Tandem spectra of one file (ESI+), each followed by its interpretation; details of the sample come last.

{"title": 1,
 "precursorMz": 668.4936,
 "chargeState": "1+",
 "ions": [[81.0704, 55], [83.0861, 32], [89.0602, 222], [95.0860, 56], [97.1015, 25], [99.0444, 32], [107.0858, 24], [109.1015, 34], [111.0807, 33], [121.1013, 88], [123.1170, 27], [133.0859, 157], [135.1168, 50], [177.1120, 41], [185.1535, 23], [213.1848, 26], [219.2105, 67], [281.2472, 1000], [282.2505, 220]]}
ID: Likely formula C34H66O11 ([M+NH4]+, ion C34H70NO11+). Eluted at 5.7 min.
Peak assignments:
- 81.0704 = C6H9+
- 89.0602 = C4H9O2+
- 95.0860 = C7H11+
- 121.1013 = C9H13+
- 133.0859 = C6H13O3+
- 135.1168 = C10H15+
- 177.1120 = C8H17O4+
- 219.2105 = C16H27+
- 281.2472 = C18H33O2+
Possible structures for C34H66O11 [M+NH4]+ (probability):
- CCCCCCC=CCCCCCCCC(=O)OCCOCCOCCOCCOCCOCCOCCOCCOCCO (in silico), p=0.20
- not listed, p=0.80

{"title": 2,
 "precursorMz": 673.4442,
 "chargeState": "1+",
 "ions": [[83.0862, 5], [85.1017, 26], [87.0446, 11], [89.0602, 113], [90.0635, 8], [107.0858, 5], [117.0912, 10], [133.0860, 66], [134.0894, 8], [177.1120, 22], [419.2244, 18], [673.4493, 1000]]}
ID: Small ions: 117.0912 C6H13O2+, 89.0602 C4H9O2+, 87.0446 C4H7O2+, 85.1017 C6H13+. Eluted at 5.7 min.

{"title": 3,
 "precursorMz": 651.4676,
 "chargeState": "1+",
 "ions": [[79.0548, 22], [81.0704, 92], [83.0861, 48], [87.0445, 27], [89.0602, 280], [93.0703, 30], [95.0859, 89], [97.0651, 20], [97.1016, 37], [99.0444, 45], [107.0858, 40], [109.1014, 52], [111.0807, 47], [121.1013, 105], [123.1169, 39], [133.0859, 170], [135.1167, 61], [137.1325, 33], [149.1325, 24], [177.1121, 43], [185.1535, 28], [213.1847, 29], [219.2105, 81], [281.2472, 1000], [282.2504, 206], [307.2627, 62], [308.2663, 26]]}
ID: Best ion formula, uncertain: C34H67O11+. Another ion of the same compound would help confirm this. Eluted at 5.7 min.
Peak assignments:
- 81.0704 = C6H9+
- 83.0861 = C6H11+
- 89.0602 = C4H9O2+
- 95.0859 = C7H11+
- 99.0444 = C5H7O2+
- 109.1014 = C8H13+
- 111.0807 = C7H11O+
- 121.1013 = C9H13+
- 133.0859 = C6H13O3+
- 135.1167 = C10H15+
- 177.1121 = C8H17O4+
- 219.2105 = C16H27+
- 281.2472 = C18H33O2+
- 307.2627 = C20H35O2+

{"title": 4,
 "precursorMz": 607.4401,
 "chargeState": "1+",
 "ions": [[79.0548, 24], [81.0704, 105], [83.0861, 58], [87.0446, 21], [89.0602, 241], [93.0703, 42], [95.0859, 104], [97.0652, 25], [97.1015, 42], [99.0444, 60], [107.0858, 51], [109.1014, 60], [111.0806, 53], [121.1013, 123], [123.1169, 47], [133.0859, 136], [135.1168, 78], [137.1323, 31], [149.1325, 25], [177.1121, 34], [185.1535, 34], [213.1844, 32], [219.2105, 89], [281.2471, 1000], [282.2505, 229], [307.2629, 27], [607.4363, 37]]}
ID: Best ion formula, uncertain: C32H63O10+. Another ion of the same compound would help confirm this. Eluted at 5.7 min.
Peak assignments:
- 81.0704 = C6H9+
- 83.0861 = C6H11+
- 89.0602 = C4H9O2+
- 93.0703 = C7H9+
- 95.0859 = C7H11+
- 97.1015 = C7H13+
- 99.0444 = C5H7O2+
- 107.0858 = C8H11+
- 109.1014 = C8H13+
- 111.0806 = C7H11O+
- 121.1013 = C9H13+
- 123.1169 = C9H15+
- 133.0859 = C6H13O3+
- 135.1168 = C10H15+
- 219.2105 = C16H27+
- 281.2471 = C18H33O2+
- 607.4363 = C32H63O10+ precursor

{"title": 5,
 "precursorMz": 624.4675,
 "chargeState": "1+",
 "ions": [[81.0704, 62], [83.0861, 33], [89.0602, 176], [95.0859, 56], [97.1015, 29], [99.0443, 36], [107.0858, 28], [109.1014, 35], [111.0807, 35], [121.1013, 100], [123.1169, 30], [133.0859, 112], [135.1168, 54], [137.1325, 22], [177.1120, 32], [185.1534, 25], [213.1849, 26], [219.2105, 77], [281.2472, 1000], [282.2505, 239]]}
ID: Likely formula C32H62O10 ([M+NH4]+, ion C32H66NO10+). Eluted at 5.7 min.
Peak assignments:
- 81.0704 = C6H9+
- 89.0602 = C4H9O2+
- 95.0859 = C7H11+
- 121.1013 = C9H13+
- 133.0859 = C6H13O3+
- 135.1168 = C10H15+
- 219.2105 = C16H27+
- 281.2472 = C18H33O2+
Possible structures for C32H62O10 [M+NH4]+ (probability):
- CCCCCCC=CCCCCCCCC(=O)OCCOCCOCCOCCOCCOCCOCCOCCO (in silico), p=0.20
- not listed, p=0.80

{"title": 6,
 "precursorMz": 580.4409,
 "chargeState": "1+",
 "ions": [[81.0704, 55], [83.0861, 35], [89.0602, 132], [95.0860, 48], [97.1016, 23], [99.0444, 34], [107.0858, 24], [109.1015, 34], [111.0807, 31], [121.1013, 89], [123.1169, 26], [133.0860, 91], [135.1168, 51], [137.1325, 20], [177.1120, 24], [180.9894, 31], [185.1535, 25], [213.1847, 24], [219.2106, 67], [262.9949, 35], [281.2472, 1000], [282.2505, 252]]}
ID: Likely formula C30H58O9 ([M+NH4]+, ion C30H62NO9+). Eluted at 5.7 min.
Peak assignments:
- 81.0704 = C6H9+
- 89.0602 = C4H9O2+
- 95.0860 = C7H11+
- 121.1013 = C9H13+
- 133.0860 = C6H13O3+
- 135.1168 = C10H15+
- 219.2106 = C16H27+
- 281.2472 = C18H33O2+
Possible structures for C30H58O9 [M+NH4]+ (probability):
- CCCCCCC=CCCCCCCCC(=O)OCCOCCOCCOCCOCCOCCOCCO (in silico), p=0.20
- not listed, p=0.80

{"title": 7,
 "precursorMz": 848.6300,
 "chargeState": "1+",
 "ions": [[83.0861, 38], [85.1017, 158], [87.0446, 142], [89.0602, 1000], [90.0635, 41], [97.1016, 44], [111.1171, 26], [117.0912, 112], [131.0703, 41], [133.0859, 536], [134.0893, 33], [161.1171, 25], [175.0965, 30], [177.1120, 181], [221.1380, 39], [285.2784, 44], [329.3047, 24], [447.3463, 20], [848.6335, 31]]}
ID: Likely formula C42H86O15 ([M+NH4]+, ion C42H90NO15+). Likely class: Organooxygen compounds. Eluted at 5.7 min.
Peak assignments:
- 85.1017 = C6H13+
- 87.0446 = C4H7O2+
- 89.0602 = C4H9O2+
- 97.1016 = C7H13+
- 117.0912 = C6H13O2+
- 131.0703 = C6H11O3+
- 133.0859 = C6H13O3+
- 177.1120 = C8H17O4+
- 285.2784 = C18H37O2+
- 848.6335 = C42H90NO15+ precursor
Possible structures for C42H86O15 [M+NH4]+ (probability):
- CCCCCCCCCCCCCCOCCOCCOCCOCCOCCOCCOCCOCCOCCOCCOCCOCCOCCOCCO, p=0.47
- not listed, p=0.53

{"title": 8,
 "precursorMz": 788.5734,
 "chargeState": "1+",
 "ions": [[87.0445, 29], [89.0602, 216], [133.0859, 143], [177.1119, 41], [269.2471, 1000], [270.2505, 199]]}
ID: Best ion formula, uncertain: C39H82NO14+. Eluted at 5.7 min.
Peak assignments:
- 89.0602 = C4H9O2+
- 133.0859 = C6H13O3+
- 177.1119 = C8H17O4+
- 269.2471 = C17H33O2+
Possible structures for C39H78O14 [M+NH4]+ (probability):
- CCCCCCCCCCCCCCC(=O)OCCOCCOCCOCCOCCOCCOCCOCCOCCOCCOCCOCCO, p=0.47
- not listed, p=0.53

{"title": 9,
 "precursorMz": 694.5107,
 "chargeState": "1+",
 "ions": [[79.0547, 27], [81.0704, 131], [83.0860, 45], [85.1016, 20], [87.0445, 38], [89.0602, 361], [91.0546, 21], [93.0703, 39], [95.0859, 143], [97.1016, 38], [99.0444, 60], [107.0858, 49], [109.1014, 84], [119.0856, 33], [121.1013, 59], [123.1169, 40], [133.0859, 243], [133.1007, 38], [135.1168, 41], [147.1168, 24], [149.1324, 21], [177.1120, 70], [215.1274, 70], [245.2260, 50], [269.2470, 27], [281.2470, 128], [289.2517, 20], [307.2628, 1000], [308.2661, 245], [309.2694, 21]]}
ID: Likely formula C36H68O11 ([M+NH4]+, ion C36H72NO11+). Likely class: Fatty Acyls. Eluted at 5.7 min.
Peak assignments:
- 81.0704 = C6H9+
- 83.0860 = C6H11+
- 89.0602 = C4H9O2+
- 95.0859 = C7H11+
- 99.0444 = C5H7O2+
- 107.0858 = C8H11+
- 109.1014 = C8H13+
- 121.1013 = C9H13+
- 123.1169 = C9H15+
- 133.0859 = C6H13O3+
- 135.1168 = C10H15+
- 177.1120 = C8H17O4+
- 215.1274 = C11H19O4+
- 245.2260 = C18H29+
- 281.2470 = C18H33O2+
- 307.2628 = C20H35O2+
Possible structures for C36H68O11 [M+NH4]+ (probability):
- CCCCCC=CCC=CCCCCCCCC(=O)OCCOCCOCCOCCOCCOCCOCCOCCOCCO (in silico), p=0.22
- not listed, p=0.78

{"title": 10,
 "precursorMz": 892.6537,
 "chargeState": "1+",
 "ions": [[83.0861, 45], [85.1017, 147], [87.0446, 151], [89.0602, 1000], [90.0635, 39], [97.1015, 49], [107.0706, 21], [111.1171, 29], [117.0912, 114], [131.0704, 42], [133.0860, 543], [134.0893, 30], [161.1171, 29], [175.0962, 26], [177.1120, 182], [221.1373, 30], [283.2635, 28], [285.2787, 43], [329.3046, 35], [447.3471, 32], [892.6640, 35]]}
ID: [M+NH4]+ of C44H90O16; a weak lead is CCCCCCCCCCCCCCOCCOCCOCCOCCOCCOCCOCCOCCOCCOCCOCCOCCOCCOCCOCCO or something close to it. Eluted at 5.7 min.
Peak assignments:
- 83.0861 = C6H11+
- 85.1017 = C6H13+
- 87.0446 = C4H7O2+
- 89.0602 = C4H9O2+
- 97.1015 = C7H13+
- 117.0912 = C6H13O2+
- 131.0704 = C6H11O3+
- 133.0860 = C6H13O3+
- 177.1120 = C8H17O4+
- 285.2787 = C18H37O2+
- 892.6640 = C44H94NO16+ precursor
Possible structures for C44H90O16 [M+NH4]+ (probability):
- CCCCCCCCCCCCCCOCCOCCOCCOCCOCCOCCOCCOCCOCCOCCOCCOCCOCCOCCOCCO, p=0.33
- not listed, p=0.67

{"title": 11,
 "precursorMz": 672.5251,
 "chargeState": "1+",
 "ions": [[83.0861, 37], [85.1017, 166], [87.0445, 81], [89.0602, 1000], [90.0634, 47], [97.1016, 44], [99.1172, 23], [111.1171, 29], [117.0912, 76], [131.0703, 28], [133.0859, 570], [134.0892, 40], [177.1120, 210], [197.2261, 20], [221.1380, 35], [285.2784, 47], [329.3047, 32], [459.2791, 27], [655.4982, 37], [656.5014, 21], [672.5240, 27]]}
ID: Likely formula C34H70O11 ([M+NH4]+, ion C34H74NO11+). Likely class: Organooxygen compounds. Eluted at 5.7 min.
Peak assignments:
- 85.1017 = C6H13+
- 87.0445 = C4H7O2+
- 89.0602 = C4H9O2+
- 97.1016 = C7H13+
- 117.0912 = C6H13O2+
- 133.0859 = C6H13O3+
- 177.1120 = C8H17O4+
- 285.2784 = C18H37O2+
- 672.5240 = C34H74NO11+ precursor
Possible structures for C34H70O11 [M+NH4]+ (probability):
- CCCCCCCCCCCCCCOCCOCCOCCOCCOCCOCCOCCOCCOCCOCCO, p=0.28
- CCCCCCCCCCCCC(C)OCCOCCOCCOCCOCCOCCOCCOCCOCCOCCO (in silico), p=0.05
- not listed, p=0.67

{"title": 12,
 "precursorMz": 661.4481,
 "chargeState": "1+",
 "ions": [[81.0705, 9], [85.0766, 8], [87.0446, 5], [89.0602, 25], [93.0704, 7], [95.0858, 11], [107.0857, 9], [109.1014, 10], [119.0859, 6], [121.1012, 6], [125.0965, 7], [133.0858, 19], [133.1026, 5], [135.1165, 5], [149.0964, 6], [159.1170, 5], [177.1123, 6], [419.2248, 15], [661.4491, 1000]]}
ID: Likely formula C33H66O11 ([M+Na]+, ion C33H66NaO11+). Another ion of the same compound would help confirm this. Eluted at 5.7 min.
Peak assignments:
- 81.0705 = C6H9+
- 87.0446 = C4H7O2+
- 89.0602 = C4H9O2+
- 93.0704 = C7H9+
- 95.0858 = C7H11+
- 107.0857 = C8H11+
- 109.1014 = C8H13+
- 119.0859 = C9H11+
- 121.1012 = C9H13+
- 125.0965 = C8H13O+
- 133.0858 = C6H13O3+
- 135.1165 = C10H15+
- 149.0964 = C10H13O+
- 159.1170 = C12H15+
- 177.1123 = C8H17O4+
- 419.2248 = C18H36NaO9+
- 661.4491 = C33H66NaO11+ precursor

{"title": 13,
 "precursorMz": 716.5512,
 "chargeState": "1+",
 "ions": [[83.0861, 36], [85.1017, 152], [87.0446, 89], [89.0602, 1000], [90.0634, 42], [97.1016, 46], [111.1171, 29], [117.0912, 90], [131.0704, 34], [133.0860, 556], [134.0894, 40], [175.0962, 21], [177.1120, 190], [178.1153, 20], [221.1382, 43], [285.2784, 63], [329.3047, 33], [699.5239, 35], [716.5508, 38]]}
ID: Likely formula C36H74O12 ([M+NH4]+, ion C36H78NO12+). Likely class: Organooxygen compounds. Eluted at 5.7 min.
Peak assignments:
- 85.1017 = C6H13+
- 87.0446 = C4H7O2+
- 89.0602 = C4H9O2+
- 97.1016 = C7H13+
- 117.0912 = C6H13O2+
- 133.0860 = C6H13O3+
- 177.1120 = C8H17O4+
- 221.1382 = C10H21O5+
- 285.2784 = C18H37O2+
- 716.5508 = C36H78NO12+ precursor
Possible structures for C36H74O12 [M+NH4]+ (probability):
- CCCCCCCCCCCCCCOCCOCCOCCOCCOCCOCCOCCOCCOCCOCCOCCO, p=0.46
- not listed, p=0.54

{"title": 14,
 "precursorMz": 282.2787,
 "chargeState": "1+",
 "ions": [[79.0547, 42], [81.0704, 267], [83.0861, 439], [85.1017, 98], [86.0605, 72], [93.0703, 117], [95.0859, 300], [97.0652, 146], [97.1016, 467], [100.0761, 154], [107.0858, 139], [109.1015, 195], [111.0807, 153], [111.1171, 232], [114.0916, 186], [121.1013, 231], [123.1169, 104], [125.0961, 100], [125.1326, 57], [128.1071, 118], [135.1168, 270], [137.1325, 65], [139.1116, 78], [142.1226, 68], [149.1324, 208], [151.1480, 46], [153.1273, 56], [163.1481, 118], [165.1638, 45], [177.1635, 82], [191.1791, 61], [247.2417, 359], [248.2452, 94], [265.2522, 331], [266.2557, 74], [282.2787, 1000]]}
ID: Tentatively the lipid FA 18:1 amide (C18H35NO, [M+H]+). Eluted at 5.7 min.
Peak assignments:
- 79.0547 = C6H7+
- 81.0704 = C6H9+
- 83.0861 = C6H11+ loss of C12H25NO
- 85.1017 = C6H13+ loss of C12H23NO
- 86.0605 = C4H8NO+ loss of C14H28
- 93.0703 = C7H9+ loss of C11H27NO
- 95.0859 = C7H11+ loss of C11H25NO
- 97.0652 = C6H9O+ loss of C12H27N
- 97.1016 = C7H13+ loss of C11H23NO
- 100.0761 = C5H10NO+ loss of C13H26
- 107.0858 = C8H11+ loss of C10H25NO
- 109.1015 = C8H13+ loss of C10H23NO
- 111.0807 = C7H11O+ loss of C11H25N
- 111.1171 = C8H15+ loss of C10H21NO
- 114.0916 = C6H12NO+ loss of C12H24
- 121.1013 = C9H13+ loss of C9H23NO
- 123.1169 = C9H15+ loss of C9H21NO
- 125.0961 = C8H13O+ loss of C10H23N
- 125.1326 = C9H17+ loss of C9H19NO
- 128.1071 = C7H14NO+ loss of C11H22
- 135.1168 = C10H15+ loss of C8H21NO
- 137.1325 = C10H17+ loss of C8H19NO
- 139.1116 = C9H15O+ loss of C9H21N
- 142.1226 = C8H16NO+ loss of C10H20
- 149.1324 = C11H17+ loss of C7H19NO
- 151.1480 = C11H19+ loss of C7H17NO
- 153.1273 = C10H17O+ loss of C8H19N
- 165.1638 = C12H21+ loss of C6H15NO
- 247.2417 = C18H31+ loss of H2O + NH3
- 265.2522 = C18H33O+ loss of NH3
- 282.2787 = C18H36NO+ precursor

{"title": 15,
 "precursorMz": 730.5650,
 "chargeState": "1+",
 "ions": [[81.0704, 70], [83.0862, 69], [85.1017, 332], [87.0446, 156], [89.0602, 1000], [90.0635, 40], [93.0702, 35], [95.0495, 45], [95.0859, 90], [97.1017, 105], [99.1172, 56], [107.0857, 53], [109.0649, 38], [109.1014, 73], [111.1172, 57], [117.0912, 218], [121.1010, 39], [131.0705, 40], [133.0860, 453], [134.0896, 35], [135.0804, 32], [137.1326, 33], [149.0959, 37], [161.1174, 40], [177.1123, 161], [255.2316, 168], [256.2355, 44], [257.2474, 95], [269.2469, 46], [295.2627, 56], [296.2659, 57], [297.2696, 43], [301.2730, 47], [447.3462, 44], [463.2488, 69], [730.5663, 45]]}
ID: [M+NH4]+ of C37H76O12; a weak lead is CCCCCCCCCCCCCCCOCCOCCOCCOCCOCCOCCOCCOCCOCCOCCOCCO or something close to it. Likely class: Organooxygen compounds. Eluted at 5.7 min.
Peak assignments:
- 81.0704 = C6H9+
- 83.0862 = C6H11+
- 85.1017 = C6H13+
- 87.0446 = C4H7O2+
- 89.0602 = C4H9O2+
- 95.0495 = C6H7O+
- 95.0859 = C7H11+
- 97.1017 = C7H13+
- 99.1172 = C7H15+
- 107.0857 = C8H11+
- 109.1014 = C8H13+
- 111.1172 = C8H15+
- 117.0912 = C6H13O2+
- 131.0705 = C6H11O3+
- 133.0860 = C6H13O3+
- 177.1123 = C8H17O4+
- 255.2316 = C16H31O2+
- 257.2474 = C16H33O2+
- 269.2469 = C17H33O2+
- 295.2627 = C19H35O2+
- 301.2730 = C18H37O3+
- 730.5663 = C37H80NO12+ precursor
Possible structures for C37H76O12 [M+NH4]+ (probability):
- CCCCCCCCCCCCCCCOCCOCCOCCOCCOCCOCCOCCOCCOCCOCCOCCO, p=0.41
- not listed, p=0.59

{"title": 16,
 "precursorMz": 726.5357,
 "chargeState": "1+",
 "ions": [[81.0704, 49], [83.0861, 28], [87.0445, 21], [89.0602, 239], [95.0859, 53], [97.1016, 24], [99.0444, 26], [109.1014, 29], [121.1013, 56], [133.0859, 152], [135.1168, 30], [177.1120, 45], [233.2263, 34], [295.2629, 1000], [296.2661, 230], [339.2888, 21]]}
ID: Small ions: 121.1013 C9H13+, 95.0859 C7H11+, 89.0602 C4H9O2+. Eluted at 5.8 min.

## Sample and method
Organism or sample type: Homo sapiens
MS platform: Q Exactive
Study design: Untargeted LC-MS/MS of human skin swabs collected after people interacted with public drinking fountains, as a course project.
Material: skin swab
Title: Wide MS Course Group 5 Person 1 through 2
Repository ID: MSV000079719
